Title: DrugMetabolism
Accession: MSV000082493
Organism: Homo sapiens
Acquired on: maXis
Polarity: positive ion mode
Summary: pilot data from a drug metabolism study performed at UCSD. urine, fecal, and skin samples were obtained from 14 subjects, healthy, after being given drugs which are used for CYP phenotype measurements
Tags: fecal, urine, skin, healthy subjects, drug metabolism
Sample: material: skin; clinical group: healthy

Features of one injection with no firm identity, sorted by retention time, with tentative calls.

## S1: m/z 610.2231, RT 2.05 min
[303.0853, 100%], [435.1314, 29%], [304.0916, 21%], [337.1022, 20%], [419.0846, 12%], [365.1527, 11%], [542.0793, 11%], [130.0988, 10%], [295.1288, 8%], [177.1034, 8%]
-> Ranked ion formulas (unconfirmed): C25H41NO14P+ (score 0.22, explains 95%). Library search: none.

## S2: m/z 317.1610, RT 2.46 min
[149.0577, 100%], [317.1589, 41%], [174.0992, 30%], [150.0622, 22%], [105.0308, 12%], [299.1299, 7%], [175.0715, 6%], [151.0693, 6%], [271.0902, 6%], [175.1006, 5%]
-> Ranked ion formulas (unconfirmed): C14H26N2O4P+ (score 0.11, explains 69%). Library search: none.

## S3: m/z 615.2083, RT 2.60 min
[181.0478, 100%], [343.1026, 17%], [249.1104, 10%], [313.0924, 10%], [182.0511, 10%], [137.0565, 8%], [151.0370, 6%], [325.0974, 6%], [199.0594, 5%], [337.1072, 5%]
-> Best ion formula, uncertain: C31H35O13+. A better scan would help confirm this.
Annotated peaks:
- 151.0370 C8H7O3+
- 181.0478 C9H9O4+
- 199.0594 C9H11O5+
- 249.1104 C14H17O4+
- 313.0924 C14H17O8+
- 337.1072 C20H17O5+
- 343.1026 C15H19O9+
